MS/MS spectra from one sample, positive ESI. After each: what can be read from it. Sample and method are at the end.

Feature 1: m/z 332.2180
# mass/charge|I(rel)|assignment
173.1284|100|C8H17N2O2+
86.0979|42|
128.1083|15|C7H14NO+
60.0483|11|
201.1215|9|
87.0559|5|C3H7N2O+
69.0712|4|
Assignment: [M+H]+ of C15H29N3O5; a weak lead is Ser-Ile-Leu, CCC(C)C(NC(=O)C(N)CO)C(=O)NC(CC(C)C)C(=O)O or something close to it. Likely class: Carboxylic acids and derivatives. Observed at 10.0 min.
Chance of each structure for C15H29N3O5 [M+H]+: 0.16 Ser-Ile-Ile, CCC(C)C(NC(=O)C(NC(=O)C(N)CO)C(C)CC)C(=O)O | 0.10 Ser-Ile-Leu, CCC(C)C(NC(=O)C(N)CO)C(=O)NC(CC(C)C)C(=O)O | 0.04 Ser-Leu-Leu, CC(C)CC(NC(=O)C(CC(C)C)NC(=O)C(N)CO)C(=O)O | 0.04 Ser-Leu-Ile, CCC(C)C(NC(=O)C(CC(C)C)NC(=O)C(N)CO)C(=O)O | 0.66 something else

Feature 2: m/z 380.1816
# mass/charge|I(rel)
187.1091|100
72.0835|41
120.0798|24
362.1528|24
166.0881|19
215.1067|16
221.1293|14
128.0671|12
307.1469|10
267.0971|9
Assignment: [M+H]+ of C18H25N3O6; a weak lead is Asp-Val-Phe, CC(C)C(NC(=O)C(N)CC(=O)O)C(=O)NC(Cc1ccccc1)C(=O)O or something close to it. Observed at 10.1 min.

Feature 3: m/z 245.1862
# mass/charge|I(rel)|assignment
72.0818|100|C4H10N+
55.0570|29|
146.1146|19|
57.0604|8|
77.0374|3|
171.1513|3|
Assignment: C12H25N2O3+; most likely C12H24N2O3 as [M+H]+. No structure assigned. Likely class: Carboxylic acids and derivatives. A better scan would help confirm this. Observed at 10.3 min.

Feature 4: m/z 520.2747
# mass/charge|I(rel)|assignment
215.1417|100|C13H17N3+•
302.1728|35|C13H24N3O5+
502.2442|25|C25H34N4O7+•
449.2766|20|C23H37N4O5+ (loss of C2HNO2)
191.1182|18|C11H15N2O+
70.0663|16|C4H8N+
157.0937|15|
120.0787|14|
388.0641|12|
185.0892|12|
Assignment: Best ion formula, uncertain: C25H38N5O7+. A better scan would help confirm this. Observed at 10.2 min.

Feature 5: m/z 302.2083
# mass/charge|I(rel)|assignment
143.1182|100|C7H15N2O+
86.0977|82|C5H12N+
75.0559|12|C2H7N2O+
171.1126|11|C8H15N2O2+
69.0719|9|
132.1013|6|C6H14NO2+
Assignment: [M+H]+ of C14H27N3O4; a weak lead is Gly-Leu-Ile, CCC(C)C(NC(=O)C(CC(C)C)NC(=O)CN)C(=O)O or something close to it. Observed at 10.2 min.
Chance of each structure for C14H27N3O4 [M+H]+: 0.17 Gly-Ile-Ile, CCC(C)C(NC(=O)C(NC(=O)CN)C(C)CC)C(=O)O | 0.05 Gly-Leu-Ile, CCC(C)C(NC(=O)C(CC(C)C)NC(=O)CN)C(=O)O | 0.04 Gly-Ile-Leu, CCC(C)C(NC(=O)CN)C(=O)NC(CC(C)C)C(=O)O | 0.74 something else

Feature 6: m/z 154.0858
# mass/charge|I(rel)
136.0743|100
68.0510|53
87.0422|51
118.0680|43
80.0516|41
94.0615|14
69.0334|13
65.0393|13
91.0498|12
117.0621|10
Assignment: Composition C8H12NO2+; not identified further. A better scan would help confirm this. Some main peaks are unassigned, so the spectrum may be mixed. Observed at 10.1 min.

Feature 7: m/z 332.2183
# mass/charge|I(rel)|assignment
173.1279|100|C8H17N2O2+
86.0975|70|C5H12N+
219.1348|34|C9H19N2O4+
132.1034|19|C6H14NO2+
201.1243|15|C9H17N2O3+
69.0713|9|
60.0467|9|
128.1063|8|C7H14NO+
155.1184|6|C8H15N2O+
192.0963|4|
Assignment: [M+H]+ of C15H29N3O5; a weak lead is Leu-Ser-Ile, CCC(C)C(NC(=O)C(CO)NC(=O)C(N)CC(C)C)C(=O)O or something close to it. Observed at 10.2 min.
Chance of each structure for C15H29N3O5 [M+H]+: 0.11 Ile-Ser-Ile, CCC(C)C(N)C(=O)NC(CO)C(=O)NC(C(=O)O)C(C)CC | 0.06 Leu-Ser-Leu, CC(C)CC(N)C(=O)NC(CO)C(=O)NC(CC(C)C)C(=O)O | 0.04 Ile-Ser-Leu, CCC(C)C(N)C(=O)NC(CO)C(=O)NC(CC(C)C)C(=O)O | 0.04 Leu-Ser-Ile, CCC(C)C(NC(=O)C(CO)NC(=O)C(N)CC(C)C)C(=O)O | 0.75 something else

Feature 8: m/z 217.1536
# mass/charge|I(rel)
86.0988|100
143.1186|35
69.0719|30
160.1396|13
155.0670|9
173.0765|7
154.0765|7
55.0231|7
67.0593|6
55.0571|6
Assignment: Best ion formula, uncertain: C10H21N2O3+. This spectrum alone may not be enough to confirm it. Some main peaks are unassigned, so the spectrum may be mixed. Observed at 10.2 min.

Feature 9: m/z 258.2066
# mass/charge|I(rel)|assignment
240.1958|100|C14H26NO2+ (loss of H2O)
258.2069|85|C14H28NO3+ (precursor)
222.1831|40|
81.0717|9|
70.0665|6|
95.0868|4|C7H11+
240.1239|4|
79.0568|4|
55.0589|4|
69.0714|3|
Assignment: C14H28NO3+; most likely C14H27NO3 as [M+H]+. No structure assigned. A better scan would help confirm this. Observed at 10.0 min.

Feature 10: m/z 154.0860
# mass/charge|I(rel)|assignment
136.0725|100|
68.0490|86|C4H6N+ (loss of C4H6O2)
80.0498|78|C5H6N+ (loss of C3H6O2)
87.0438|60|C4H7O2+ (loss of C4H5N)
117.0570|42|C8H7N+•
106.0619|41|
118.0643|39|
69.0334|33|C4H5O+ (loss of C4H7NO)
67.0406|16|
94.0625|11|
Assignment: C8H12NO2+; most likely C8H11NO2 as [M+H]+. No structure assigned. Observed at 10.2 min.
Chance of each structure for C8H11NO2 [M+H]+: 0.10 4-pyrrol-1-ylbutanoic acid, O=C(O)CCCn1cccc1 (in silico) | 0.04 OC1CCC(O)n2cccc21 (in silico) | 0.86 something else

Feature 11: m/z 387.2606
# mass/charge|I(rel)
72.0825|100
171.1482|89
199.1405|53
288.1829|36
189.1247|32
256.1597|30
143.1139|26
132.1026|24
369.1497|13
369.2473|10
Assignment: Composition C18H35N4O5+; not identified further. A better scan would help confirm this. Observed at 10.1 min.

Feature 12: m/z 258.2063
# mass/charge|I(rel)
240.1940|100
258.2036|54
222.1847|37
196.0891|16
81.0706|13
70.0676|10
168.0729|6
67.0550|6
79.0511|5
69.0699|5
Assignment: Fragments with one fitting formula: 81.0706 C6H9+, 69.0699 C5H9+, 67.0550 C5H7+. Observed at 10.0 min.

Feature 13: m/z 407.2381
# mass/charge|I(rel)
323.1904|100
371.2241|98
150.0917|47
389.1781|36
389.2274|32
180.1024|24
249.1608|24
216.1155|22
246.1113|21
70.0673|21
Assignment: Mass differences fit H2O to 389.2274. Observed at 10.2 min.

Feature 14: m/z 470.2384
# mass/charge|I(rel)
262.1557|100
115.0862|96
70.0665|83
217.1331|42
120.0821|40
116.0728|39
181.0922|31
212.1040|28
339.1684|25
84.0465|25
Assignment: Fragments with one fitting formula: 120.0821 C8H10N+, 115.0862 C5H11N2O+, 70.0665 C4H8N+. Possible markers: 120.0821 (phenylalanine immonium), 70.0665 (proline immonium). Observed at 10.2 min.

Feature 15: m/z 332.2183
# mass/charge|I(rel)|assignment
173.1287|100|C8H17N2O2+
86.0981|47|
128.1070|15|C7H14NO+
201.1224|11|
60.0471|10|
87.0563|5|C3H7N2O+
69.0723|4|
Assignment: [M+H]+ of C15H29N3O5; a weak lead is Ser-Ile-Leu, CCC(C)C(NC(=O)C(N)CO)C(=O)NC(CC(C)C)C(=O)O or something close to it. Likely class: Carboxylic acids and derivatives. Observed at 10.0 min.
Chance of each structure for C15H29N3O5 [M+H]+: 0.16 Ser-Ile-Ile, CCC(C)C(NC(=O)C(NC(=O)C(N)CO)C(C)CC)C(=O)O | 0.10 Ser-Ile-Leu, CCC(C)C(NC(=O)C(N)CO)C(=O)NC(CC(C)C)C(=O)O | 0.04 Ser-Leu-Leu, CC(C)CC(NC(=O)C(CC(C)C)NC(=O)C(N)CO)C(=O)O | 0.04 Ser-Leu-Ile, CCC(C)C(NC(=O)C(CC(C)C)NC(=O)C(N)CO)C(=O)O | 0.66 something else

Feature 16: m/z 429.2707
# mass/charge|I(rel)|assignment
229.1538|100|C11H21N2O3+
70.0668|30|
116.0722|24|
429.2647|21|
340.1778|15|C17H26NO6+ (loss of C3H11N3)
201.0839|14|
167.0812|11|C8H11N2O2+
321.1253|10|
157.0944|8|
316.1904|7|C19H26NO3+
Assignment: C20H37N4O6+; most likely C20H36N4O6 as [M+H]+. No structure assigned. Observed at 10.0 min.

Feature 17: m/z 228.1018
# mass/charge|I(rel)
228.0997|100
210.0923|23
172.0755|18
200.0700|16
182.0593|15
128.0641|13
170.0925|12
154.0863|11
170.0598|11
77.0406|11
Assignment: Candidate ion formulas, none certain: C14H14NO2+, score 0.96. If C14H14NO2+: main product ions: 210.0923 C14H12NO+, 200.0700 C12H10NO2+, 182.0593 C12H8NO+, 172.0755 C11H10NO+, 170.0598 C11H8NO+. Mass differences fit H2O to 210.0923. Observed at 10.3 min.

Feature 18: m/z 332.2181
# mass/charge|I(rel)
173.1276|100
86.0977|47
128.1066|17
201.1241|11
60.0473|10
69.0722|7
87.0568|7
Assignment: Best ion formula, uncertain: C15H30N3O5+. Another ion of the same compound would help confirm this. Observed at 9.9 min.

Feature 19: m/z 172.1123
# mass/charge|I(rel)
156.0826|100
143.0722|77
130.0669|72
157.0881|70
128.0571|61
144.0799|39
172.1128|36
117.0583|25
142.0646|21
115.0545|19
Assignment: Best ion formula, uncertain: C12H14N+. This spectrum alone may not be enough to confirm it. Some main peaks are unassigned, so the spectrum may be mixed. Observed at 10.2 min.

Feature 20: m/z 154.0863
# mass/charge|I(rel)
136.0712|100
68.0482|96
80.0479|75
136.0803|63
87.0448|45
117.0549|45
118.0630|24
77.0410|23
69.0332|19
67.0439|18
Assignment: Composition C8H12NO2+; not identified further. Another ion of the same compound would help confirm this. Some main peaks are unassigned, so the spectrum may be mixed. Observed at 10.2 min.

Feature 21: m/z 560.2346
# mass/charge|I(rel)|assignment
173.0921|100|C7H13N2O3+
560.2262|33|
120.0807|25|C8H10N+
70.0686|18|
320.1610|11|C16H22N3O4+
376.1798|7|C21H22N5O2+
245.1277|5|
279.1371|5|
Assignment: C26H34N5O9+; most likely C26H33N5O9 as [M+H]+. No structure assigned. Observed at 10.1 min.
Chance of each structure for C26H33N5O9 [M+H]+: 0.21 O=C(O)CCC(NC(=O)C1CCC(=O)N1)C(=O)NC(Cc1ccccc1)C(=O)N1CCCC1C(=O)NCC(=O)O (in silico) | 0.79 something else

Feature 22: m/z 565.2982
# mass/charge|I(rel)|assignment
326.2079|100|
229.1542|32|
70.0672|10|
337.1472|8|
547.2700|5|
240.0981|5|C10H14N3O4+
183.1465|5|C8H20N2NaO+
213.1214|4|
450.2399|4|
547.2009|4|
Assignment: C24H42N6NaO8+; most likely C24H42N6O8 as [M+Na]+. No structure assigned. Likely class: Polypeptides. Another ion of the same compound would help confirm this. Observed at 10.1 min.

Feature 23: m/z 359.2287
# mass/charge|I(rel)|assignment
86.0976|100|C5H12N+
229.1169|87|
296.1959|74|C15H26N3O3+ (loss of CH5NO2)
212.0917|72|C10H14NO4+
141.1008|70|
183.1135|65|C9H15N2O2+
228.1361|62|
187.1070|54|C8H15N2O3+
211.1080|48|C10H15N2O3+
246.1457|48|C10H20N3O4+
Assignment: C16H31N4O5+; most likely C16H30N4O5 as [M+H]+. No structure assigned. Observed at 10.1 min.
Chance of each structure for C16H30N4O5 [M+H]+: 0.08 Leu-Asn-Ile, CCC(C)C(NC(=O)C(CC(N)=O)NC(=O)C(N)CC(C)C)C(=O)O | 0.06 Ile-Asn-Leu, CCC(C)C(N)C(=O)NC(CC(N)=O)C(=O)NC(CC(C)C)C(=O)O | 0.05 Ile-Asn-Ile, CCC(C)C(N)C(=O)NC(CC(N)=O)C(=O)NC(C(=O)O)C(C)CC | 0.81 something else

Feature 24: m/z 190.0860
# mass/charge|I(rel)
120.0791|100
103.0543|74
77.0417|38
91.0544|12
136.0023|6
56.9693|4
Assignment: Composition C11H12NO2+; not identified further. Some main peaks are unassigned, so the spectrum may be mixed. Observed at 10.0 min.

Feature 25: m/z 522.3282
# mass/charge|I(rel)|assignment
522.3311|100|C26H44N5O6+ (precursor)
213.1232|88|C10H17N2O3+
312.1940|44|
169.1326|23|
215.1421|21|
70.0673|21|
409.2465|20|C20H33N4O5+
486.2248|18|
326.2075|16|C16H28N3O4+
197.1265|13|C8H15N5O+•
Assignment: C26H44N5O6+; most likely C26H43N5O6 as [M+H]+. No structure assigned. Observed at 10.1 min.
Chance of each structure for C26H43N5O6 [M+H]+: 0.38 CC(C)CC(N)C(=O)N1CCCC1C(=O)NC(C(=O)N1CCCC1C(=O)N1CCCC1C(=O)O)C(C)C | 0.62 something else

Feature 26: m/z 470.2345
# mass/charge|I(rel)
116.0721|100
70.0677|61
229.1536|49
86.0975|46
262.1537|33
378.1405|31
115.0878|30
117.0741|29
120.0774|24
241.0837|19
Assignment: Fragments with one fitting formula: 116.0721 C5H10NO2+, 115.0878 C5H11N2O+, 86.0975 C5H12N+. Possible markers: 86.0975 (leucine or isoleucine immonium). Observed at 10.1 min.

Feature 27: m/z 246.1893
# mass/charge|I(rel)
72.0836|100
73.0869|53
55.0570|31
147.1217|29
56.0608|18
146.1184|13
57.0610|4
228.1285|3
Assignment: Best ion formula, uncertain: C12H25N2O3+. What was isolated is the M+1 isotope of that ion. Observed at 10.3 min.

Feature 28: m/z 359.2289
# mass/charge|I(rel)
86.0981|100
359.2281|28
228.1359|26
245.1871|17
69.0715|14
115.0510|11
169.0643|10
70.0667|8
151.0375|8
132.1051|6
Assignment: Composition C16H31N4O5+; not identified further. A better scan would help confirm this. Some main peaks are unassigned, so the spectrum may be mixed. Observed at 10.3 min.

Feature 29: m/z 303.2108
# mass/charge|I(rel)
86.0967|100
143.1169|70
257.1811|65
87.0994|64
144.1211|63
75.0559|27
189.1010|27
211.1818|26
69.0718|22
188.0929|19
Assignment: Composition C14H28N3O4+; not identified further. What was isolated is the M+1 isotope of that ion. Observed at 10.3 min.

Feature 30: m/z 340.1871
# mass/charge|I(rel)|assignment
116.0714|100|C5H10NO2+
70.0677|84|
197.1286|76|C10H17N2O2+
84.0461|40|
86.0984|39|
129.0664|27|C5H9N2O2+
69.0721|9|
169.1328|6|C9H17N2O+
225.1222|4|
Assignment: Best ion formula, uncertain: C16H26N3O5+. Another ion of the same compound would help confirm this. Observed at 10.0 min.

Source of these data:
Source given for the study: vinegar
Acquired on: Agilent 5977B,  TripleTOF5600
Material: commercial vinegar
Project: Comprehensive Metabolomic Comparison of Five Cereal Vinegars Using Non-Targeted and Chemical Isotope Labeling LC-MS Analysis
Tags: GC-MS, LC-MS
